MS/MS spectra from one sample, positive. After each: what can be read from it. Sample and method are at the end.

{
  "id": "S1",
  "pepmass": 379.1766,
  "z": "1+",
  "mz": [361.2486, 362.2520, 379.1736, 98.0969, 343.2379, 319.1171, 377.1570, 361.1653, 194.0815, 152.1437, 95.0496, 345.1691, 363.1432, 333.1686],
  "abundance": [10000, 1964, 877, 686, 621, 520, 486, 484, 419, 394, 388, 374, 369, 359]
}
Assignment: Ion C20H27O7+, likely [M+H]+ of C20H26O7; structure open. Eluted at 384 s.

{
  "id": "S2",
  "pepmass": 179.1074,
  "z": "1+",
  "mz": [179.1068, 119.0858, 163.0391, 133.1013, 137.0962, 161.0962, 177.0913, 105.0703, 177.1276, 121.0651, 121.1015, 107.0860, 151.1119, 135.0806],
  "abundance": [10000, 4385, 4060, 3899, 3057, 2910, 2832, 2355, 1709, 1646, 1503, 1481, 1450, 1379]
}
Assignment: Ion C11H15O2+, likely [M+H]+ of C11H14O2; structure open. Eluted at 384 s.
Assigned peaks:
m/z 179.1068 C11H15O2+ precursor
m/z 161.0962 C11H13O+
m/z 151.1119 C10H15O+
m/z 137.0962 C9H13O+
m/z 135.0806 C9H11O+
m/z 133.1013 C10H13+
m/z 121.1015 C9H13+
m/z 121.0651 C8H9O+
m/z 119.0858 C9H11+
m/z 107.0860 C8H11+
m/z 105.0703 C8H9+
Structure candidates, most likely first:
Loliolide, CC1(C)CC(O)CC2(C)OC(=O)C=C12 as [M+H-H2O]+ (19%)
4a,7-dimethyl-6,8a-dihydro-5H-chromen-2-one, CC1=CC2OC(=O)C=CC2(C)CC1 as [M+H]+ (4%)
not listed (77%)

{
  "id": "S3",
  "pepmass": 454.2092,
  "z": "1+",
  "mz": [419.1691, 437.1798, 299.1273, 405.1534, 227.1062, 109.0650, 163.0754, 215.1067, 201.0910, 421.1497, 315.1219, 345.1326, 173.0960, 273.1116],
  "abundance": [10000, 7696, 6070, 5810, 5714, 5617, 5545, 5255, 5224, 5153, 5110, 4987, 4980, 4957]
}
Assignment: Best ion formula, uncertain: C22H32NO9+. Eluted at 385 s.
Assigned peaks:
m/z 437.1798 C22H29O9+
m/z 345.1326 C19H21O6+
m/z 273.1116 C16H17O4+
m/z 227.1062 C15H15O2+
m/z 215.1067 C14H15O2+
m/z 201.0910 C13H13O2+
m/z 173.0960 C12H13O+
m/z 163.0754 C10H11O2+
m/z 109.0650 C7H9O+

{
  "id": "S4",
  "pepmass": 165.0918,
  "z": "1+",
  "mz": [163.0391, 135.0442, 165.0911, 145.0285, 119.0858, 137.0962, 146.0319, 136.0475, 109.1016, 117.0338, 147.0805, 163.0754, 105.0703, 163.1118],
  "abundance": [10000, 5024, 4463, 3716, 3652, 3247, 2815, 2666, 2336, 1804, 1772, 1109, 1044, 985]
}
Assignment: Ion formula C10H13O2+; adduct and structure open. Eluted at 385 s.

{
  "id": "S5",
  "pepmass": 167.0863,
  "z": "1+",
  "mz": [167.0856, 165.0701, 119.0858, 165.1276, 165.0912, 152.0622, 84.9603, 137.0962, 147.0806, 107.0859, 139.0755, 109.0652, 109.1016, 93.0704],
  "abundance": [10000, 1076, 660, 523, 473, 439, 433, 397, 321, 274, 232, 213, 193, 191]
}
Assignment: Best ion formula, uncertain: C13H11+. Eluted at 386 s.

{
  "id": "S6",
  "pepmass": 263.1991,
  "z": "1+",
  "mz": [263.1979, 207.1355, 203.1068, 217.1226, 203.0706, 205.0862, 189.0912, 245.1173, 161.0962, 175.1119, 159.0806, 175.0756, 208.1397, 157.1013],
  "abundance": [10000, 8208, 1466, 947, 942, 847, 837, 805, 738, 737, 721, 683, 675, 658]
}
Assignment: Ion C13H23N6+, likely [M+H]+ of C13H22N6; structure open. This scan alone may not settle the call. Eluted at 387 s.
Assigned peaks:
m/z 263.1979 C13H23N6+ precursor
m/z 207.1355 C9H15N6+
Structure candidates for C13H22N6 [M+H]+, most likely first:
CC(C)(C)Nc1nc(NC2CC2)nc(NC2CC2)n1 (in silico) (13%)
not listed (87%)

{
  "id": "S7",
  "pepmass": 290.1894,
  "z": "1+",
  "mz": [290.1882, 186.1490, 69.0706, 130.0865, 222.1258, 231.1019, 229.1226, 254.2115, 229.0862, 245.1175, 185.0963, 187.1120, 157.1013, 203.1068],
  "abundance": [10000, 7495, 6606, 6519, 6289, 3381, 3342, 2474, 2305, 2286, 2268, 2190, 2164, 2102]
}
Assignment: Losses from the precursor: HCl to 254.2115, C5H8 to 222.1258. Fragments with one fitting formula: 157.1013 C12H13+, 69.0706 C5H9+. Candidate ion formulas, none certain: C14H29NO3P+ (score 0.25, explains 87%). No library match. Eluted at 387 s.

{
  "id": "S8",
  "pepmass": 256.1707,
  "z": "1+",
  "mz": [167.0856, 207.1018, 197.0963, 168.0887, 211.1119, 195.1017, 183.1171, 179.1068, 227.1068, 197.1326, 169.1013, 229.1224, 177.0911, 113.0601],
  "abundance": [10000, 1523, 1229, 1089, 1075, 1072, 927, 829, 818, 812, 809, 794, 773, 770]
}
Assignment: Best ion formula, uncertain: C17H22NO+. Eluted at 387 s.
Assigned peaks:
m/z 211.1119 C15H15O+
m/z 197.1326 C15H17+
m/z 197.0963 C14H13O+
m/z 183.1171 C14H15+
m/z 169.1013 C13H13+
m/z 167.0856 C13H11+

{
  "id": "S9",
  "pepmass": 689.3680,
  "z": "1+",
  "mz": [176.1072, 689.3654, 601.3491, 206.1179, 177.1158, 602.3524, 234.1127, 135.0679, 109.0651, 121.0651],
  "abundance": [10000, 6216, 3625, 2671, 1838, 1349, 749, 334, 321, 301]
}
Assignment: Candidate ion formulas, none certain: C36H53N2O11+ (score 0.09, explains 100%). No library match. Eluted at 388 s.

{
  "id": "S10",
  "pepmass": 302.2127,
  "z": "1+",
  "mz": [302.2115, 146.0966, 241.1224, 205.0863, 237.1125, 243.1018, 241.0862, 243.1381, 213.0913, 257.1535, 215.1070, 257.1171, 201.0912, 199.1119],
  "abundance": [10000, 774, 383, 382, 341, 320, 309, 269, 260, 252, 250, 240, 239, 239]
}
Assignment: Best ion formula, uncertain: C19H28NO2+. Eluted at 391 s.
Assigned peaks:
m/z 302.2115 C19H28NO2+ precursor
m/z 257.1535 C17H21O2+
m/z 243.1381 C16H19O2+
m/z 215.1070 C14H15O2+
m/z 201.0912 C13H13O2+
m/z 199.1119 C14H15O+
m/z 146.0966 C10H12N+

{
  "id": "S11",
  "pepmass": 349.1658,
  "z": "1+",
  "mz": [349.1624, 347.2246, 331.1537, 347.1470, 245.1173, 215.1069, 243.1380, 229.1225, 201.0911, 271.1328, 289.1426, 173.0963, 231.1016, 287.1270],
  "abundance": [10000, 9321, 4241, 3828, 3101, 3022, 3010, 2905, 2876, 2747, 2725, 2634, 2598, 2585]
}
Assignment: No formula scored well. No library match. Eluted at 392 s.

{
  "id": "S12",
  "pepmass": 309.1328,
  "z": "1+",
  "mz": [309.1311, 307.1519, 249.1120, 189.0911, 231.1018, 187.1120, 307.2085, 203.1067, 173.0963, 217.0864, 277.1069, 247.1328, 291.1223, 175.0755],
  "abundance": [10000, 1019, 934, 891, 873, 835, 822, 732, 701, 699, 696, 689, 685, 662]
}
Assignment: Ion C14H22NaO6+, likely [M+Na]+ of C14H22O6; structure open. This ion alone may not settle the call. Eluted at 397 s.
Assigned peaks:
m/z 309.1311 C14H22NaO6+ precursor
m/z 291.1223 C14H20NaO5+
m/z 277.1069 C13H18NaO5+
m/z 249.1120 C14H17O4+
m/z 231.1018 C14H15O3+
m/z 217.0864 C13H13O3+
m/z 203.1067 C13H15O2+
m/z 189.0911 C12H13O2+
m/z 187.1120 C13H15O+
m/z 175.0755 C11H11O2+
m/z 173.0963 C12H13O+

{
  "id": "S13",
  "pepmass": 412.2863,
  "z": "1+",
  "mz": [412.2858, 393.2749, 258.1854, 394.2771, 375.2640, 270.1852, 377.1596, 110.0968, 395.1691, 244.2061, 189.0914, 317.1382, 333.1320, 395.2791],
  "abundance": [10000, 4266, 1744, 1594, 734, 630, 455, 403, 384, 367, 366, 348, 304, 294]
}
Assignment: Best ion formula, uncertain: C26H38NO3+. Eluted at 400 s.

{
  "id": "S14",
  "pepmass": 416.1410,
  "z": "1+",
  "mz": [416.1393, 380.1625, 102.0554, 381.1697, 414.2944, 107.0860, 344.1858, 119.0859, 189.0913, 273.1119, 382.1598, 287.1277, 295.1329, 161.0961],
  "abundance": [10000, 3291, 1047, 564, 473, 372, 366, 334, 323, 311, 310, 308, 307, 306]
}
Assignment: Losses from the precursor: HCl to 380.1625. Fragments with one fitting formula: 119.0859 C9H11+, 107.0860 C8H11+, 102.0554 C4H8NO2+. No formula scored well. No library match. Eluted at 401 s.

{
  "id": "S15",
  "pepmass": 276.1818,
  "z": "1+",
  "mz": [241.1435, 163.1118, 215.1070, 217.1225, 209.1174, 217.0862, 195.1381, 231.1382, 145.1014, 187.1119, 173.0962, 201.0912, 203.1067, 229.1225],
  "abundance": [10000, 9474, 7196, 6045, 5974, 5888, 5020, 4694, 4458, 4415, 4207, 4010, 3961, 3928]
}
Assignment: Best ion formula, uncertain: C13H26NO5+. Eluted at 401 s.

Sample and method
Listed for the study as a whole: Synechococcus, environmental samples
Instrument: Q Exactive HF-X
Preparation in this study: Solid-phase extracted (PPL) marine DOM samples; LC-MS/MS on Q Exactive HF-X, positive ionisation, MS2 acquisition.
Method: positive mode, MS2, Q Exactive HF-X
Study: DOM Interlab-LCMS 2021 - lab 18
